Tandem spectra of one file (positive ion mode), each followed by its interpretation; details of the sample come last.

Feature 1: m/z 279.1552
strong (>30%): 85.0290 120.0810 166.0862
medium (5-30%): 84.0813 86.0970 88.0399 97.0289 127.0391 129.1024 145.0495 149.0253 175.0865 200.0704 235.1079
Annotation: Tentative composition C11H23N2O6+. This ion alone may not settle the call. Estimated probability 0.72. Retention 1.1 min.

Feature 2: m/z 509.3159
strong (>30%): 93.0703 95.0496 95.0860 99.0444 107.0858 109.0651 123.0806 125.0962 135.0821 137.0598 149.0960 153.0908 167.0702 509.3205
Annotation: Ranked ion formulas (unconfirmed): C34H41N2O2+, score 0.29; C26H45N4O4S+, score 0.16. Small ions: 125.0962 C8H13O+, 123.0806 C8H11O+, 109.0651 C7H9O+, 107.0858 C8H11+, 99.0444 C5H7O2+. Retention 3.8 min.

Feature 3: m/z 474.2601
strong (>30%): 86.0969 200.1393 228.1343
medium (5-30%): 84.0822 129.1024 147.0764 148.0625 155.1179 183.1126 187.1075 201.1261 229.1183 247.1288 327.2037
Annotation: Ranked ion formulas (unconfirmed): C25H36N3O6+, score 0.36. Small ions: 147.0764 C5H11N2O3+, 129.1024 C6H13N2O+, 86.0969 C5H12N+. Often a marker: 86.0969 (leucine or isoleucine immonium); isomers are possible. Retention 1.5 min.

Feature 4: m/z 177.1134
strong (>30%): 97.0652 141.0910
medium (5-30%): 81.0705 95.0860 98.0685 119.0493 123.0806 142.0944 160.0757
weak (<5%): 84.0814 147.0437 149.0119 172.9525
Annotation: Small ions: 123.0806 C8H11O+. Retention 0.8 min.

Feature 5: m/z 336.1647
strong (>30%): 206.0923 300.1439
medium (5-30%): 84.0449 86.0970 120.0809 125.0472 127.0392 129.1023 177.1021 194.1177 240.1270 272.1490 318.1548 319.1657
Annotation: Likely formula C14H25NO8 ([M+H]+, ion C14H26NO8+). Estimated probability 0.77. Retention 0.8 min.

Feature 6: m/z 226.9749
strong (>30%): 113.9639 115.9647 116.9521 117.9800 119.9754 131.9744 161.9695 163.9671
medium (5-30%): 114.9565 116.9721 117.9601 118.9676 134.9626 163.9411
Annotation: Reads as inorganic or metal-containing ion. Estimated probability 0.65. Retention 7.9 min.

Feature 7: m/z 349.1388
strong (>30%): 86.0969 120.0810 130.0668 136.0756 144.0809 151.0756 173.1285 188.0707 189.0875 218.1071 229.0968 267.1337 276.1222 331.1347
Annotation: Fragments: 267.1337 C13H19N2O4+, 86.0969 C5H12N+. Likely formula C17H20N2O6 ([M+H]+, ion C17H21N2O6+). Estimated probability 0.77. Retention 0.8 min.

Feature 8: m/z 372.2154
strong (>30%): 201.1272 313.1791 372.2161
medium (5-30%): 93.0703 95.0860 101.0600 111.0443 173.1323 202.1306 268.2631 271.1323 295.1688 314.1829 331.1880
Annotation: Ranked ion formulas (unconfirmed): C22H30NO4+, score 0.19. Small ions: 173.1323 C13H17+, 111.0443 C6H7O2+, 101.0600 C5H9O2+, 95.0860 C7H11+, 93.0703 C7H9+. Retention 5.1 min.

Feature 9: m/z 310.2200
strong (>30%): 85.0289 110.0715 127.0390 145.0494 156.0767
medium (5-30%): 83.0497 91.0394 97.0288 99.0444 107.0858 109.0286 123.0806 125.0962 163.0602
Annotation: Small ions: 125.0962 C8H13O+, 109.0286 C6H5O2+, 99.0444 C5H7O2+, 97.0288 C5H5O2+, 85.0289 C4H5O2+. Retention 3.5 min.

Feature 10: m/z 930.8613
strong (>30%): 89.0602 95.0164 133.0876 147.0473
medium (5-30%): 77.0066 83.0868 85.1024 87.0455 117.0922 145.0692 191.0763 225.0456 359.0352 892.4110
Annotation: Small ions: 89.0602 C4H9O2+. Often a marker: 89.0602 (polyethylene glycol unit); isomers are possible. Retention 6.9 min.

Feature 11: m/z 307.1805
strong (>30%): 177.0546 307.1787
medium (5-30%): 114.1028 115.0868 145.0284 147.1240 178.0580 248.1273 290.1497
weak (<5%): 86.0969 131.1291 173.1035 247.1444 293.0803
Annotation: Small ions: 147.1240 C5H15N4O+, 115.0868 C5H11N2O+. Retention 2.0 min.

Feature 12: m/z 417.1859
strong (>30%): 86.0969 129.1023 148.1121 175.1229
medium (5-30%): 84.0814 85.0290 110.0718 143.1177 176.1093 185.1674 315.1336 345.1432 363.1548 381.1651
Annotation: Ranked ion formulas (unconfirmed): C18H29N2O9+, score 0.26. Neutral losses: 2 H2O to 381.1651, 3 H2O to 363.1548. Small ions: 148.1121 C10H14N+, 129.1023 C6H13N2O+, 86.0969 C5H12N+, 85.0290 C4H5O2+, 84.0814 C5H10N+. Often a marker: 86.0969 (leucine or isoleucine immonium), 84.0814 (lysine or pipecolate immonium); isomers are possible. Retention 0.9 min.

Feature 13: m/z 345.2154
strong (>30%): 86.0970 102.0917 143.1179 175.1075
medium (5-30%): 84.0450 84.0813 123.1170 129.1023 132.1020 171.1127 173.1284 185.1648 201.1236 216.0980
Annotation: Small ions: 143.1179 C7H15N2O+, 129.1023 C6H13N2O+, 123.1170 C9H15+, 102.0917 C5H12NO+, 86.0970 C5H12N+. Often a marker: 86.0970 (leucine or isoleucine immonium); isomers are possible. Retention 0.7 min.

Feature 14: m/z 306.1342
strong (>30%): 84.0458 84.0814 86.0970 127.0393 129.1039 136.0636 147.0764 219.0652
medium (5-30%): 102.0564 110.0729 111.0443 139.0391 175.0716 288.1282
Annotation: Small ions: 147.0764 C5H11N2O3+, 127.0393 C6H7O3+, 111.0443 C6H7O2+, 86.0970 C5H12N+, 84.0814 C5H10N+. Often a marker: 86.0970 (leucine or isoleucine immonium), 84.0814 (lysine or pipecolate immonium); isomers are possible. Retention 0.7 min.

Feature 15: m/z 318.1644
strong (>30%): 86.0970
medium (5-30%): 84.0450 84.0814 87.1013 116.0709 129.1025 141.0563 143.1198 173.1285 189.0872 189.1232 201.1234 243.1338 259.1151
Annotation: Likely formula C13H23N3O6 ([M+H]+, ion C13H24N3O6+). A better scan would help confirm this. Estimated probability 0.83. Retention 0.7 min.

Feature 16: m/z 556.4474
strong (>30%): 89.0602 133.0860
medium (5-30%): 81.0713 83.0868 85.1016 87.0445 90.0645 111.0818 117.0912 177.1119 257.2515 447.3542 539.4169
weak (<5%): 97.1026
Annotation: Small ions: 133.0860 C6H13O3+, 117.0912 C6H13O2+, 89.0602 C4H9O2+, 87.0445 C4H7O2+, 85.1016 C6H13+. Often a marker: 133.0860 (polyethylene glycol unit), 89.0602 (polyethylene glycol unit); isomers are possible. Retention 6.2 min.

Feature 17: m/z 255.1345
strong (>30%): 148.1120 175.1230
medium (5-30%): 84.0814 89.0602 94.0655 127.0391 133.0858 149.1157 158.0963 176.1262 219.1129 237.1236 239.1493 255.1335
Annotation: Main product ions: 237.1236 C12H17N2O3+, 175.1230 C11H15N2+, 148.1120 C10H14N+. Tentatively pyrraline, NC(CCCCn1c(C=O)ccc1CO)C(=O)O (C12H18N2O4, [M+H]+). Class: Carboxylic acids and derivatives. Estimated probability 0.67. Retention 0.7 min.
Ranked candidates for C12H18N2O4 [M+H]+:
pyrraline, NC(CCCCn1c(C=O)ccc1CO)C(=O)O, p=0.67
NC(CCCCc1cc(CO)[nH]c1C=O)C(=O)O, p=0.04
none of these, p=0.29

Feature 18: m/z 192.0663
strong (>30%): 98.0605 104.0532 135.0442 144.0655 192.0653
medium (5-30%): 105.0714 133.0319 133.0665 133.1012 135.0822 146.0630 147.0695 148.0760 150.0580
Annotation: Tentative composition C10H10NO3+. May be an in-source fragment. Retention 1.1 min.

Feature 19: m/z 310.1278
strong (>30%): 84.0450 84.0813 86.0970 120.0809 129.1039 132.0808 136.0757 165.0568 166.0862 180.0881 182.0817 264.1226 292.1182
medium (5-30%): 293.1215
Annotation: Neutral losses: H2O to 292.1182, CH2O2 to 264.1226. Small ions: 136.0757 C8H10NO+, 132.0808 C9H10N+, 120.0809 C8H10N+, 86.0970 C5H12N+, 84.0813 C5H10N+. Often a marker: 136.0757 (tyrosine immonium), 120.0809 (phenylalanine immonium), 86.0970 (leucine or isoleucine immonium); isomers are possible. Retention 0.9 min.

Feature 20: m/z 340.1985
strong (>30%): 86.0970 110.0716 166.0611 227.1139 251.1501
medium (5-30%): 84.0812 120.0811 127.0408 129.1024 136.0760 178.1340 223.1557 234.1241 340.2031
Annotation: Tentatively CCC(C)C(N)C(=O)NC(Cc1cnc[nH]1)C(=O)NC(C)C(=O)O or a related isomer (C15H25N5O4, [M+H]+). Estimated probability 0.52. Retention 1.5 min.
Ranked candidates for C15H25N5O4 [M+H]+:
CCC(C)C(N)C(=O)NC(Cc1cnc[nH]1)C(=O)NC(C)C(=O)O, p=0.09
CC(C)CC(N)C(=O)NC(Cc1cnc[nH]1)C(=O)NC(C)C(=O)O, p=0.05
none of these, p=0.86

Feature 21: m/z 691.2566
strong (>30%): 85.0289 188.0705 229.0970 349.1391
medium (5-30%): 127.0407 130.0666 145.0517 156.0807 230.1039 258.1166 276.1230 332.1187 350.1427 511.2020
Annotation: Likely formula C29H42N2O17 ([M+H]+, ion C29H43N2O17+). Estimated probability 0.89. Retention 1.0 min.

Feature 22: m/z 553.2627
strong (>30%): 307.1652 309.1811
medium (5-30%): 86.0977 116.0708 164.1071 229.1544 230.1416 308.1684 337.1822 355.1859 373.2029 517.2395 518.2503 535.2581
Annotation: Small ions: 164.1071 C10H14NO+, 116.0708 C5H10NO2+. Retention 1.3 min.

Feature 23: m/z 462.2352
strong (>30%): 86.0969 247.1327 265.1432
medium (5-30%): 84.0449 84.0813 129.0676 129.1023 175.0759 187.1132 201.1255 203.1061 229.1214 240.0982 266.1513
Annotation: Tentative composition C21H36NO10+. A better scan would help confirm this. Estimated probability 0.64. Retention 1.5 min.

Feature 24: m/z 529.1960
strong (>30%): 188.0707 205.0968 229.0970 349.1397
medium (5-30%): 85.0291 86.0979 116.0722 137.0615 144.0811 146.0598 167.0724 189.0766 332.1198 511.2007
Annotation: Small ions: 144.0811 C10H10N+, 85.0291 C4H5O2+. Retention 1.1 min.

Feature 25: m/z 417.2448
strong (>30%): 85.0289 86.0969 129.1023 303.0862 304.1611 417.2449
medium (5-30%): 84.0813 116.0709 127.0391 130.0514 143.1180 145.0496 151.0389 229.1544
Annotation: Fragment formulas: 304.1611 C11H22N5O5+, 129.1023 C6H13N2O+, 86.0969 C5H12N+. Likely formula C17H32N6O6 ([M+H]+, ion C17H33N6O6+). Estimated probability 0.80. Retention 1.5 min.
Ranked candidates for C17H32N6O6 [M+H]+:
isoleucylglutamylarginine, CCC(C)C(N)C(=O)NC(CCC(=O)O)C(=O)NC(CCCN=C(N)N)C(=O)O, p=0.14
Ile-Arg-Glu, CCC(C)C(N)C(=O)NC(CCCN=C(N)N)C(=O)NC(CCC(=O)O)C(=O)O, p=0.09
Leu-Arg-Glu, CC(C)CC(N)C(=O)NC(CCCN=C(N)N)C(=O)NC(CCC(=O)O)C(=O)O, p=0.04
CCC(C)C(N)C(=O)NC(CC(=O)OC)C(=O)NC(CCCN=C(N)N)C(=O)O (in silico), p=0.03
CCC(C)C(N)C(=O)NC(C(=O)NC(CCCN=C(N)N)C(=O)O)C(C)C(=O)O (in silico), p=0.03
none of these, p=0.67

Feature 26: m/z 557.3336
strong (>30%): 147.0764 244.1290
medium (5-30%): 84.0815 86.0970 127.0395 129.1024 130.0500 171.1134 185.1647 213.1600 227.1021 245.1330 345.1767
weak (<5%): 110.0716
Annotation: Ranked ion formulas (unconfirmed): C30H45N4O6+, score 0.09. Small ions: 147.0764 C5H11N2O3+, 130.0500 C5H8NO3+, 129.1024 C6H13N2O+, 127.0395 C6H7O3+, 86.0970 C5H12N+. Often a marker: 86.0970 (leucine or isoleucine immonium); isomers are possible. Retention 1.7 min.

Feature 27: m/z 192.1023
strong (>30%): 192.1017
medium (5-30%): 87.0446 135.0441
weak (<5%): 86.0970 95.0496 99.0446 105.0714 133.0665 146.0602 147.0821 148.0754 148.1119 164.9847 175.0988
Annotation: The ion is C11H14NO2+. Retention 0.8 min.

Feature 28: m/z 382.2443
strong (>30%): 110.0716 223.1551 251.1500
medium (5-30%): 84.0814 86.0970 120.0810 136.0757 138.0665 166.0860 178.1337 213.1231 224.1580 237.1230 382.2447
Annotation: Peaks explained: 251.1500 C12H19N4O2+, 223.1551 C11H19N4O+, 110.0716 C5H8N3+, 86.0970 C5H12N+. Tentatively CCC(C)C(NC(=O)C(NC(=O)C(N)Cc1cnc[nH]1)C(C)CC)C(=O)O or a related isomer (C18H31N5O4, [M+H]+). Class: Polypeptides. Estimated probability 0.52. Retention 1.4 min.
Ranked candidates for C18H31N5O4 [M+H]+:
CC(C)CC(NC(=O)C(CC(C)C)NC(=O)C(N)Cc1cnc[nH]1)C(=O)O, p=0.16
CCC(C)C(NC(=O)C(CC(C)C)NC(=O)C(N)Cc1cnc[nH]1)C(=O)O, p=0.08
CCC(C)C(NC(=O)C(NC(=O)C(N)Cc1cnc[nH]1)C(C)CC)C(=O)O, p=0.08
CCC(C)C(NC(=O)C(N)Cc1cnc[nH]1)C(=O)NC(CC(C)C)C(=O)O, p=0.06
none of these, p=0.62

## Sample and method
Listed for the study as a whole: Homo sapiens, environmental samples
Instrument: Orbitrap (Q-Exactive)
Study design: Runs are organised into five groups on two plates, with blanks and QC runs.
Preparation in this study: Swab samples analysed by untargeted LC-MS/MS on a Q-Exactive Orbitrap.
Sample metadata: material: swab
Accession: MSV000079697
